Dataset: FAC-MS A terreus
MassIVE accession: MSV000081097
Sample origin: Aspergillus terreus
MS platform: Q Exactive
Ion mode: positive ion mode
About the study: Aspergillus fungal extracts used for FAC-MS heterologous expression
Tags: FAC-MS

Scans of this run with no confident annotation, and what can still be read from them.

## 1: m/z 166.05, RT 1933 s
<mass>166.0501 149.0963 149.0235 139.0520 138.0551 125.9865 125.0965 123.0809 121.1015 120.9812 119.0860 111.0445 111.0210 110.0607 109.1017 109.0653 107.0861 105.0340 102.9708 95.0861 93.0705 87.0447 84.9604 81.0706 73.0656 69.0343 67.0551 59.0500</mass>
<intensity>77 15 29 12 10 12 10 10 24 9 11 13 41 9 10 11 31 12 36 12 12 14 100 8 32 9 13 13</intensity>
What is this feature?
Small ions: 138.0551 C7H8NO2+, 111.0445 C6H7O2+, 110.0607 C6H8NO+. No formula scored well. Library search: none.

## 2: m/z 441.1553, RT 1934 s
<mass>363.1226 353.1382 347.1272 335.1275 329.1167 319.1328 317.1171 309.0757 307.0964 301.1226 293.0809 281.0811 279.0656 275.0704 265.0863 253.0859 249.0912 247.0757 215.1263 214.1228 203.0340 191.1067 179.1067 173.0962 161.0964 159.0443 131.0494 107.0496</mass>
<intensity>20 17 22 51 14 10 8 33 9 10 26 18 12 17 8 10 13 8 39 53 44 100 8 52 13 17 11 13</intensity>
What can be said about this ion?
Likely calcium adduct ion: CaC16H30N2O8Na+. (p = 0.59)

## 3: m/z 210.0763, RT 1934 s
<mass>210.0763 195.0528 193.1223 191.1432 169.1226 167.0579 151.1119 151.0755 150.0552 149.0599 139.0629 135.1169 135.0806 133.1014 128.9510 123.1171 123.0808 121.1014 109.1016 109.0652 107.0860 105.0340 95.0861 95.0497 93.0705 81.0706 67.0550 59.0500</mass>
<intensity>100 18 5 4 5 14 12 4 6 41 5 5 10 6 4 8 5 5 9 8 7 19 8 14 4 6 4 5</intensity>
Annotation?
Small ions: 135.0806 C9H11O+, 123.0808 C8H11O+, 109.0652 C7H9O+, 107.0860 C8H11+, 95.0861 C7H11+, 95.0497 C6H7O+, 93.0705 C7H9+. No formula scored well. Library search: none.

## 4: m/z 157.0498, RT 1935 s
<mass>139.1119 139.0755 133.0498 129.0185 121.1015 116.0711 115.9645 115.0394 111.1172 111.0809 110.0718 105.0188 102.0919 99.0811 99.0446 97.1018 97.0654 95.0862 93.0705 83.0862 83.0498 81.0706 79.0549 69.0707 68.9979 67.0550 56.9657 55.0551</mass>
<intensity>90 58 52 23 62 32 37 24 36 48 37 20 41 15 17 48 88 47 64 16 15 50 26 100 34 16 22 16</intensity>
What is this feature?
Small ions: 129.0185 C5H5O4+, 115.0394 C5H7O3+, 105.0188 C3H5O4+, 99.0446 C5H7O2+, 97.0654 C6H9O+. No formula scored well. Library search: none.

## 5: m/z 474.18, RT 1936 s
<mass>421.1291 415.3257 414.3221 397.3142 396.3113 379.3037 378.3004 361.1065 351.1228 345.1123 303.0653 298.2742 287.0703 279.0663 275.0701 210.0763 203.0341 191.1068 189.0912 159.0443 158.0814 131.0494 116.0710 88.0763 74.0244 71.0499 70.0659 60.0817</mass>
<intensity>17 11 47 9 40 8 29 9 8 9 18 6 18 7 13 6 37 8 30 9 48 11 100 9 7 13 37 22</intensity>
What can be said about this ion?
Small ions: 158.0814 C7H12NO3+, 116.0710 C5H10NO2+, 88.0763 C4H10NO+. No formula scored well. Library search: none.

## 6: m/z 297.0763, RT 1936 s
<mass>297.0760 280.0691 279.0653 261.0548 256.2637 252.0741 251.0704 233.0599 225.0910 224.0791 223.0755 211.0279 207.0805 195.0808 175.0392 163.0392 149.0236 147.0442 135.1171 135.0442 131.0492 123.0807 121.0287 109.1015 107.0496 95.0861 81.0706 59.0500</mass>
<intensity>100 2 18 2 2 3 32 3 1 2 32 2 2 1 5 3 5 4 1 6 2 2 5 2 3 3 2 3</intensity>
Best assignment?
Small ions: 107.0496 C7H7O+, 95.0861 C7H11+. No formula scored well. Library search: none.

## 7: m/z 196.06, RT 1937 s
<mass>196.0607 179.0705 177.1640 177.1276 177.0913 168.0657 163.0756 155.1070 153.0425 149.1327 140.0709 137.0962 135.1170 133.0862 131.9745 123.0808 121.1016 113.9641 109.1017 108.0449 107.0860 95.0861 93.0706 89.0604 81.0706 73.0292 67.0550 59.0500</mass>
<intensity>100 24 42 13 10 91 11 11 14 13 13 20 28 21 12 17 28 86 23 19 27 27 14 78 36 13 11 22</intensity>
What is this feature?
Small ions: 168.0657 C8H10NO3+, 140.0709 C7H10NO2+, 133.0862 C6H13O3+, 108.0449 C6H6NO+. Often a marker: 133.0862 (polyethylene glycol unit); isomers are possible. No formula scored well. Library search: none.

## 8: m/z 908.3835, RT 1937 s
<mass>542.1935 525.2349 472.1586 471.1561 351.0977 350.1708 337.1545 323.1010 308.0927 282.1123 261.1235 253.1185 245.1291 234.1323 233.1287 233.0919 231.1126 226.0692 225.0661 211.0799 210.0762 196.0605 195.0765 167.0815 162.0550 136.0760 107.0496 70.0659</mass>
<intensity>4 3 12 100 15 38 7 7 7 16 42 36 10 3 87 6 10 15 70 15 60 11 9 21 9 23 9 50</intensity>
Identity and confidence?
Small ions: 167.0815 C8H11N2O2+, 136.0760 C8H10NO+, 107.0496 C7H7O+. Often a marker: 136.0760 (tyrosine immonium); isomers are possible. No formula scored well. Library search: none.

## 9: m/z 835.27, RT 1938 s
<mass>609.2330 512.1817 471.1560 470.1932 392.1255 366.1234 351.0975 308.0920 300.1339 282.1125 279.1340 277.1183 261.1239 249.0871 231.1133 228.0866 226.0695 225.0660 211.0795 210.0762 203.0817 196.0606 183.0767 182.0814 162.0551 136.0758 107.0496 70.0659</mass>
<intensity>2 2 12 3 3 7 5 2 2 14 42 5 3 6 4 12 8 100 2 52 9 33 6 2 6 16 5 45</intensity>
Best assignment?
Small ions: 136.0758 C8H10NO+, 107.0496 C7H7O+. Often a marker: 136.0758 (tyrosine immonium); isomers are possible. No formula scored well. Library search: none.

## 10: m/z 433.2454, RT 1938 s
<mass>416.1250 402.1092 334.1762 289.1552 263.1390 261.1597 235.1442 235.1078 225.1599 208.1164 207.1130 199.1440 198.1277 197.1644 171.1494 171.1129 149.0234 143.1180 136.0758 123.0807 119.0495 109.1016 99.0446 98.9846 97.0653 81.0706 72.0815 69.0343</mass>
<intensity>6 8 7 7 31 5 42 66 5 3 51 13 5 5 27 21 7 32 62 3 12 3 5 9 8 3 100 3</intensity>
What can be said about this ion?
Small ions: 171.1494 C9H19N2O+, 171.1129 C8H15N2O2+, 143.1180 C7H15N2O+, 136.0758 C8H10NO+, 99.0446 C5H7O2+, 97.0653 C6H9O+. Often a marker: 136.0758 (tyrosine immonium); isomers are possible. No formula scored well. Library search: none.

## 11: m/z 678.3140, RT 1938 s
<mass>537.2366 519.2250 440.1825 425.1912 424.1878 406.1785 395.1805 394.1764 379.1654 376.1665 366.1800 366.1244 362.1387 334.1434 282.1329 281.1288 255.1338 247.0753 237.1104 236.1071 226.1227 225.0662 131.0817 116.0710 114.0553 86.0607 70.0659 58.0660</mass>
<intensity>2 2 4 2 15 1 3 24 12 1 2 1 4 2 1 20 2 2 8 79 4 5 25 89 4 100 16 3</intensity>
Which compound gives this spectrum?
Small ions: 131.0817 C5H11N2O2+, 116.0710 C5H10NO2+. No formula scored well. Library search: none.

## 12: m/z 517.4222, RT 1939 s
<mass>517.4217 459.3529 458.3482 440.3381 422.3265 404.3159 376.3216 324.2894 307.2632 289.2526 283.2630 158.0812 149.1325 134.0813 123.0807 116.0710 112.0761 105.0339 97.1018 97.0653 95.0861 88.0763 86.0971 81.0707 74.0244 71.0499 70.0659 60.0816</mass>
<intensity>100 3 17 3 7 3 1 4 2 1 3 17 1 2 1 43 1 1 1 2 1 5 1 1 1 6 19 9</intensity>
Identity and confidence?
Small ions: 158.0812 C7H12NO3+, 116.0710 C5H10NO2+, 88.0763 C4H10NO+. No formula scored well. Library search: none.

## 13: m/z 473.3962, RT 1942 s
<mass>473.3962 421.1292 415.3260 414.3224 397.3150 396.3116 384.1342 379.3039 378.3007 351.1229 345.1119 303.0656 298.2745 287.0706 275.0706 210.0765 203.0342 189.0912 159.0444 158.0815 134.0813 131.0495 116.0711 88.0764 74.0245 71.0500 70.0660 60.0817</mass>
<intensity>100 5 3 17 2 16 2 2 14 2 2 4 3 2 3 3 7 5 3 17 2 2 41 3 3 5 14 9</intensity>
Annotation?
Small ions: 158.0815 C7H12NO3+, 116.0711 C5H10NO2+. No formula scored well. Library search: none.

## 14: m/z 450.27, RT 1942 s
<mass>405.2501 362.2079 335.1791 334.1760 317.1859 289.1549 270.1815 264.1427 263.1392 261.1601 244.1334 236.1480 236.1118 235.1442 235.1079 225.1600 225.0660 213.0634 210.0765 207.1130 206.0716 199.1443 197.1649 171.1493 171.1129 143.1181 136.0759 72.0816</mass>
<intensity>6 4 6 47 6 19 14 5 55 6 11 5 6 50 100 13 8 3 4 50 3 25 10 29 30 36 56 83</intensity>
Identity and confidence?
Small ions: 171.1493 C9H19N2O+, 171.1129 C8H15N2O2+, 143.1181 C7H15N2O+, 136.0759 C8H10NO+. Often a marker: 136.0759 (tyrosine immonium); isomers are possible. No formula scored well. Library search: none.

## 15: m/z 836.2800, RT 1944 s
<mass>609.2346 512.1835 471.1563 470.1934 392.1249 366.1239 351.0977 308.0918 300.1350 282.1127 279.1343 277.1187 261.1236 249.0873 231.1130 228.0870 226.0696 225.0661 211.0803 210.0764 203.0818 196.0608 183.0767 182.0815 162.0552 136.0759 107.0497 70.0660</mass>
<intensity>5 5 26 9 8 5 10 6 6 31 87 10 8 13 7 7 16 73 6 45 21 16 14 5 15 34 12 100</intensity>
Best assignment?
Small ions: 136.0759 C8H10NO+, 107.0497 C7H7O+. Often a marker: 136.0759 (tyrosine immonium); isomers are possible. No formula scored well. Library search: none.

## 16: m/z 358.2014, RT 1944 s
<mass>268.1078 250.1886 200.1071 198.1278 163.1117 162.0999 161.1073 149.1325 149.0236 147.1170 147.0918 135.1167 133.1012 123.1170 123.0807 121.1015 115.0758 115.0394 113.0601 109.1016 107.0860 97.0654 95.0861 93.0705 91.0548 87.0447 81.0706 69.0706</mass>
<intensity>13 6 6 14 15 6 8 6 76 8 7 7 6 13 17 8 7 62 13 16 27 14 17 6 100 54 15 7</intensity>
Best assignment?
Small ions: 163.1117 C11H15O+, 161.1073 C10H13N2+, 149.1325 C11H17+, 147.1170 C11H15+, 147.0918 C9H11N2+, 135.1167 C10H15+, 133.1012 C10H13+, 123.1170 C9H15+, 123.0807 C8H11O+, 121.1015 C9H13+, 115.0758 C6H11O2+, 115.0394 C5H7O3+, 113.0601 C6H9O2+, 109.1016 C8H13+, 107.0860 C8H11+, 97.0654 C6H9O+, 95.0861 C7H11+, 93.0705 C7H9+, 91.0548 C7H7+. Often a marker: 91.0548 (benzyl or tropylium); isomers are possible. No formula scored well. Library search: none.

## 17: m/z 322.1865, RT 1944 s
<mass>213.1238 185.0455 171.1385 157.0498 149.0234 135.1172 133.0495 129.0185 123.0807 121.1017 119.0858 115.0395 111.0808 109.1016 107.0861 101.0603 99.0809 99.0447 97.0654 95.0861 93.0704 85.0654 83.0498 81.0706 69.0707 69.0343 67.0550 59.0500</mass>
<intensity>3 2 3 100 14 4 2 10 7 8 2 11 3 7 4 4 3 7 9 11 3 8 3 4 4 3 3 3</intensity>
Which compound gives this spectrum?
Small ions: 121.1017 C9H13+, 115.0395 C5H7O3+, 109.1016 C8H13+, 99.0447 C5H7O2+, 97.0654 C6H9O+, 95.0861 C7H11+. No formula scored well. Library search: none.

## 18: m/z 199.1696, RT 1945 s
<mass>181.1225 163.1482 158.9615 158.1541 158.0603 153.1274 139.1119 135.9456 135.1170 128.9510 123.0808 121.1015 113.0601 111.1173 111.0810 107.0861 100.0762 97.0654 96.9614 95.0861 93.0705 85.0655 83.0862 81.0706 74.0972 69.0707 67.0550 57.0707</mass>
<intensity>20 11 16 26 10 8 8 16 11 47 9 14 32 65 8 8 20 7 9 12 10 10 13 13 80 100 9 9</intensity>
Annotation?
Small ions: 158.1541 C9H20NO+, 153.1274 C10H17O+, 139.1119 C9H15O+, 113.0601 C6H9O2+, 111.1173 C8H15+, 111.0810 C7H11O+, 97.0654 C6H9O+, 95.0861 C7H11+. No formula scored well. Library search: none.

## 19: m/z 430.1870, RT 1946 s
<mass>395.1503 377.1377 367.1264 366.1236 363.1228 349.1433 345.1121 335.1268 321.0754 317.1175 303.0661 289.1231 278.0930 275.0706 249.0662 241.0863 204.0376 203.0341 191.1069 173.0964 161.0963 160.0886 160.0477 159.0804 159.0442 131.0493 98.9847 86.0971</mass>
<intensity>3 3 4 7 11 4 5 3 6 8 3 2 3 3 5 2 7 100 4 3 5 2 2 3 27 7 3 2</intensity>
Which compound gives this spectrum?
Likely metal adduct ion. (p = 0.54)
